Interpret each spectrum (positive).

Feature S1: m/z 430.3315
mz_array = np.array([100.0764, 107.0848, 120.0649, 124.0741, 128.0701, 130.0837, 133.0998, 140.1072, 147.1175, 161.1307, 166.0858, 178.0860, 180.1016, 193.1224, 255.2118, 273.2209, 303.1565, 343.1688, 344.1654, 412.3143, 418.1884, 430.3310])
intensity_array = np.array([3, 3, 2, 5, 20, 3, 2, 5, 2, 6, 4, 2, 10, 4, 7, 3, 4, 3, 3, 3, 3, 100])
Ion formula probably C27H44NO3+. Confidence 0.54. Eluted at 5.4 min.
Fragment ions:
  430.3310 precursor
  273.2209 C19H29O+
  255.2118 C19H27+
  193.1224 C12H17O2+
  180.1016 C10H14NO2+
  178.0860 C10H12NO2+
  166.0858 C9H12NO2+
  161.1307 C12H17+
  147.1175 C11H15+
  140.1072 C8H14NO+
  133.0998 C10H13+
  128.0701 C6H10NO2+
  124.0741 C7H10NO+
  120.0649 C4H10NO3+
  107.0848 C8H11+
  100.0764 C5H10NO+

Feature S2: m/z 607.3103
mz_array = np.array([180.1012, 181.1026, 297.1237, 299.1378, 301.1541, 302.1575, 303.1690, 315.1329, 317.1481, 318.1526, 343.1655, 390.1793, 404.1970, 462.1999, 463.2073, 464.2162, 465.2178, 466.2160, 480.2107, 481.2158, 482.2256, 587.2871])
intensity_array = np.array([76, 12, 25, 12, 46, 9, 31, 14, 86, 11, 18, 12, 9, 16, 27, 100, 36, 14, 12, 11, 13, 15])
Likely formula C33H42N4O7 ([M+H]+, ion C33H43N4O7+). A better scan would help confirm this. Confidence 0.83. Eluted at 5.7 min.
Fragment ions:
  482.2256 C26H32N3O6+
  481.2158 C30H29N2O4+
  480.2107 C26H30N3O6+
  464.2162 C26H30N3O5+
  462.1999 C26H28N3O5+
  404.1970 C24H26N3O3+
  390.1793 C23H24N3O3+
  297.1237 C17H17N2O3+
  180.1012 C10H14NO2+

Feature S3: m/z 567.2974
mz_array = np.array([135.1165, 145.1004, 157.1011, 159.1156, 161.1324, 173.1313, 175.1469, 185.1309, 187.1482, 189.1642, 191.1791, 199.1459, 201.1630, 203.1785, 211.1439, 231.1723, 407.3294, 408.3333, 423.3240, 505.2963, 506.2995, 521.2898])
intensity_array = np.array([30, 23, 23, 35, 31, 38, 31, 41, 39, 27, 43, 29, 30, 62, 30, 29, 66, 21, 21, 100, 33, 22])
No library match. Formula candidates: C33H43O8+ (score 0.43, explains 95%). Neutral losses: CH2O2 to 521.2898. Eluted at 5.7 min.

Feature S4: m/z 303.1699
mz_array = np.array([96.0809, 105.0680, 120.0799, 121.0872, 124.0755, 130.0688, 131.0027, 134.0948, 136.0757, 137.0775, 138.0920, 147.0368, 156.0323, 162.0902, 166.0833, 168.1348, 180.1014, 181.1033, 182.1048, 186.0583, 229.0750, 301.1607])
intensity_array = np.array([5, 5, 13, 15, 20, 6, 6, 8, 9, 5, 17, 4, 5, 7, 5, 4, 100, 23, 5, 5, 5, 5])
Likely formula C17H22N2O3 ([M+H]+, ion C17H23N2O3+). A better scan would help confirm this. Confidence 0.72. Eluted at 5.5 min.
Fragment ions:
  180.1014 C10H14NO2+
  162.0902 C10H12NO+
  138.0920 C8H12NO+
  136.0757 C8H10NO+
  134.0948 C9H12N+
  124.0755 C7H10NO+
  121.0872 C5H13O3+
  120.0799 C8H10N+
  96.0809 C6H10N+

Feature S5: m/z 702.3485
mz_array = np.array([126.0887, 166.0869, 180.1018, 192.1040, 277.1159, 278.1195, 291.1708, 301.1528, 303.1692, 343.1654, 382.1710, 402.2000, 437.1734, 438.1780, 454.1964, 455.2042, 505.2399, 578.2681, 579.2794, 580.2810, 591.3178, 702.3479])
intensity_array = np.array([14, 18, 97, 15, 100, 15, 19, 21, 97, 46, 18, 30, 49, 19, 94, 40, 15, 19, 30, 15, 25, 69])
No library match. Formula candidates: C44H48NO7+ (score 0.08, explains 100%); C37H52NO12+ (score 0.08, explains 100%). Eluted at 5.8 min.

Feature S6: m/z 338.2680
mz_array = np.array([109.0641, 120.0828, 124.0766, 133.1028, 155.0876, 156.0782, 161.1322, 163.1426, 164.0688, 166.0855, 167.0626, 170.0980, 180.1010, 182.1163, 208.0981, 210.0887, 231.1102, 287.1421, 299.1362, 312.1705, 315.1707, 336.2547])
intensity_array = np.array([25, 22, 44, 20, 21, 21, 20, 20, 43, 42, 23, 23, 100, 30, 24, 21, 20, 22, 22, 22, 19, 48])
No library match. Formula candidates: C20H36NO3+ (score 0.39, explains 61%). Eluted at 5.5 min.

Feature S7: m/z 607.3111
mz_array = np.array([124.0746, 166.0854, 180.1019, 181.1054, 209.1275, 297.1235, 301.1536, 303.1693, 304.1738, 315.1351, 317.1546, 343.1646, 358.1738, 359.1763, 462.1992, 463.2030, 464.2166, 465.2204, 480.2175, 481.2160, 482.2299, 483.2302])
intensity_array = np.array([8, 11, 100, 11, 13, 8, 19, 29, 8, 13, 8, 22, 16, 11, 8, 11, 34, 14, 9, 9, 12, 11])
Likely formula C33H42N4O7 ([M+H]+, ion C33H43N4O7+). A better scan would help confirm this. Confidence 0.83. Eluted at 5.5 min.
Fragment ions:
  483.2302 C30H31N2O4+
  481.2160 C30H29N2O4+
  464.2166 C26H30N3O5+
  462.1992 C26H28N3O5+
  359.1763 C23H23N2O2+
  317.1546 C22H21O2+
  297.1235 C17H17N2O3+
  209.1275 C11H17N2O2+
  180.1019 C10H14NO2+
  166.0854 C9H12NO2+
  124.0746 C7H10NO+

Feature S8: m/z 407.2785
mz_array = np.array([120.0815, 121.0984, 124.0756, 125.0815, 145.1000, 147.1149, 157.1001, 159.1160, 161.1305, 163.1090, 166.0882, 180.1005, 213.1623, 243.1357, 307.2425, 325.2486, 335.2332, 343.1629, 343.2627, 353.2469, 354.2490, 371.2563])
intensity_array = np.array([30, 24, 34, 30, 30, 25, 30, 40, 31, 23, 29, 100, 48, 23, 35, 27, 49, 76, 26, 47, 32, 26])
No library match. No formula scored well. Neutral losses: 2 H2O to 371.2563, 3 H2O to 353.2469, CH2O2 + H2O to 343.2627. Eluted at 5.5 min.

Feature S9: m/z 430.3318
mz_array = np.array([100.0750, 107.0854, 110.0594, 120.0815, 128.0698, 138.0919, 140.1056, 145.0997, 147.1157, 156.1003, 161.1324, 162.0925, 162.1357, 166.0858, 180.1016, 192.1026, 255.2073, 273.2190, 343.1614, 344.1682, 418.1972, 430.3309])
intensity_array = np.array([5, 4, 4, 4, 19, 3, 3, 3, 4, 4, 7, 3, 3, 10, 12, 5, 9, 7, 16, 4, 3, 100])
Ion formula probably C27H44NO3+. Confidence 0.59. Eluted at 5.5 min.
Fragment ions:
  430.3309 precursor
  273.2190 C19H29O+
  192.1026 C11H14NO2+
  180.1016 C10H14NO2+
  166.0858 C9H12NO2+
  162.0925 C10H12NO+
  161.1324 C12H17+
  156.1003 C8H14NO2+
  147.1157 C11H15+
  145.0997 C11H13+
  140.1056 C8H14NO+
  138.0919 C8H12NO+
  128.0698 C6H10NO2+
  120.0815 C8H10N+
  110.0594 C6H8NO+
  107.0854 C8H11+
  100.0750 C5H10NO+

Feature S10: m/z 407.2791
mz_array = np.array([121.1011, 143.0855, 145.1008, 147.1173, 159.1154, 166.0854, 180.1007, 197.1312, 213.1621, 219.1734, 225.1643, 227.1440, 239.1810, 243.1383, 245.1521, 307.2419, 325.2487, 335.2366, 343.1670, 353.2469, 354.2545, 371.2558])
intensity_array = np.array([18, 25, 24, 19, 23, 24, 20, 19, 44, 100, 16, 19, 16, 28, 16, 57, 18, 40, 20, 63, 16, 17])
[M+H]+ of C24H38O5; probably 3-alpha-7-beta-12-keto, CC(CCC(=O)O)C1CCC2C3C(O)CC4CC(O)CCC4(C)C3CC(=O)C12C or a near isomer. Class: Steroids and steroid derivatives. Confidence 0.90. Eluted at 5.8 min.
Ranked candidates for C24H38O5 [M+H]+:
  0.45 3-alpha-7-beta-12-keto, CC(CCC(=O)O)C1CCC2C3C(O)CC4CC(O)CCC4(C)C3CC(=O)C12C
  0.05 CC(CCC(=O)O)C1CC(=O)C2C3CCC4CC(O)CCC4(C)C3CC(O)C12C
  0.50 not listed
Fragment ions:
  371.2558 C24H35O3+ loss of 2 H2O
  353.2469 C24H33O2+ loss of 3 H2O
  335.2366 C24H31O+ loss of H8O4
  307.2419 C23H31+
  245.1521 C16H21O2+
  219.1734 C15H23O+
  213.1621 C16H21+
  197.1312 C15H17+
  159.1154 C12H15+
  147.1173 C11H15+
  145.1008 C11H13+
  143.0855 C11H11+
  121.1011 C9H13+

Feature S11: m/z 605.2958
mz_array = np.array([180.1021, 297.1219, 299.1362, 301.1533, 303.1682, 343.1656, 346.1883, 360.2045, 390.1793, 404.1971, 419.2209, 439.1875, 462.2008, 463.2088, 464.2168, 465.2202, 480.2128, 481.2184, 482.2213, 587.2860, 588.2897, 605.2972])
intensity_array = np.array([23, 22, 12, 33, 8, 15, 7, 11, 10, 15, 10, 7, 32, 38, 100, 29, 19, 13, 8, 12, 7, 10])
Likely formula C33H40N4O7 ([M+H]+, ion C33H41N4O7+). Class: Tetrapyrroles and derivatives. Confidence 0.83. Eluted at 5.4 min.
Fragment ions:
  605.2972 precursor
  587.2860 C33H39N4O6+ loss of H2O
  482.2213 C27H32NO7+
  481.2184 C28H33O7+
  463.2088 C28H31O6+
  462.2008 C26H28N3O5+
  404.1971 C24H26N3O3+
  390.1793 C23H24N3O3+
  180.1021 C10H14NO2+

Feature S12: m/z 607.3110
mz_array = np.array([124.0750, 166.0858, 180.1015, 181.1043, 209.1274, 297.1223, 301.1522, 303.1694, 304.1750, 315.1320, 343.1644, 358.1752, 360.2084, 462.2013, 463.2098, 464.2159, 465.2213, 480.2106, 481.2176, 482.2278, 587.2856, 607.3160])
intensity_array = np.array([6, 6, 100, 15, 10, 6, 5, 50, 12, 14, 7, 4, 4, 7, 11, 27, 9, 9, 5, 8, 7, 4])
Ion formula probably C33H43N4O7+. Confidence 0.77. Eluted at 5.5 min.
Fragment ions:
  607.3160 precursor
  480.2106 C26H30N3O6+
  464.2159 C26H30N3O5+
  463.2098 C28H31O6+
  360.2084 C23H26N3O+
  358.1752 C19H24N3O4+
  209.1274 C11H17N2O2+
  180.1015 C10H14NO2+
  166.0858 C9H12NO2+
  124.0750 C7H10NO+

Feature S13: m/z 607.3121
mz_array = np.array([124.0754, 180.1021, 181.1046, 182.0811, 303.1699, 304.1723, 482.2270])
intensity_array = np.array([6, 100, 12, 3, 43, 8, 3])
Likely formula C33H42N4O7 ([M+H]+, ion C33H43N4O7+). Class: Tetrapyrroles and derivatives. Confidence 0.77. Eluted at 5.8 min.
Fragment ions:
  180.1021 C10H14NO2+
  124.0754 C7H10NO+

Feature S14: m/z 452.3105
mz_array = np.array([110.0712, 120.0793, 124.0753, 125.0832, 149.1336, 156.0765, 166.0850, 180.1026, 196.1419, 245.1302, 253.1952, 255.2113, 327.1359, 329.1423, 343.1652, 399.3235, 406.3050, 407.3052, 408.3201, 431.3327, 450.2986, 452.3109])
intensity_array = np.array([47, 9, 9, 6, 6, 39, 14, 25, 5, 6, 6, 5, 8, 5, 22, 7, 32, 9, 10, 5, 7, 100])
Likely formula C24H41N3O5 ([M+H]+, ion C24H42N3O5+). A better scan would help confirm this. Confidence 0.74. Eluted at 5.7 min.
Fragment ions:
  452.3109 precursor
  408.3201 C23H42N3O3+ loss of CO2
  406.3050 C23H40N3O3+ loss of CH2O2
  255.2113 C19H27+
  180.1026 C10H14NO2+
  166.0850 C9H12NO2+
  156.0765 C6H10N3O2+
  149.1336 C11H17+
  124.0753 C7H10NO+
  120.0793 C8H10N+
  110.0712 C5H8N3+

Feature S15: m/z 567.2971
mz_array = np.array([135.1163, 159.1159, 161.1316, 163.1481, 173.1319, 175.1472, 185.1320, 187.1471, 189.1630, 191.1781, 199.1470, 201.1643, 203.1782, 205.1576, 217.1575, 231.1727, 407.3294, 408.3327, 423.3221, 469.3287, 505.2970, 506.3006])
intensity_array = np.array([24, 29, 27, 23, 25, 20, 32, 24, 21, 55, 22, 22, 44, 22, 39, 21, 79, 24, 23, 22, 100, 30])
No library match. Formula candidates: C33H43O8+ (score 0.38, explains 92%). Eluted at 5.7 min.

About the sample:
Organisms in the study include: Homo sapiens, Rattus norvegicus
Acquired on: maXis
Preparation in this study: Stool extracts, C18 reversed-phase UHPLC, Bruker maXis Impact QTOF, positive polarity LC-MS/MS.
Material: stool
Method: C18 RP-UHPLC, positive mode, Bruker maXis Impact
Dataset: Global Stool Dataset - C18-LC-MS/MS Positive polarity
